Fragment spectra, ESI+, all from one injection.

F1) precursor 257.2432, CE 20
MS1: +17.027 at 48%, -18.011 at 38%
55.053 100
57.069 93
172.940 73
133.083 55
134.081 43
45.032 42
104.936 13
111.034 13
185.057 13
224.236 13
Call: Small ions: 57.069 C4H9+, 55.053 C4H7+, 45.032 C2H5O+. Formula: undetermined. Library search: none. tR 23.5 min.

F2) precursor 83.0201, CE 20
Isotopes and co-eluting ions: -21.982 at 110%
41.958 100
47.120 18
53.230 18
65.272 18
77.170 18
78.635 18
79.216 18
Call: Ion formula probably CH4N2NaO+. This ion alone may not settle the call. Much of the strong signal is not assigned to this ion. tR 23.5 min.

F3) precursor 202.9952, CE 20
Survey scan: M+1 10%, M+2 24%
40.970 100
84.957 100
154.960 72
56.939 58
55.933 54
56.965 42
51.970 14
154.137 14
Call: Reads as inorganic or metal-containing ion. tR 23.5 min.

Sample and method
Source: Homo sapiens
MS platform: Bruker TIMS tof MS
Extract: untreated raw urine
Material: urine
Run details: sample source: Urine; factor: Metabolite peak Area
Study: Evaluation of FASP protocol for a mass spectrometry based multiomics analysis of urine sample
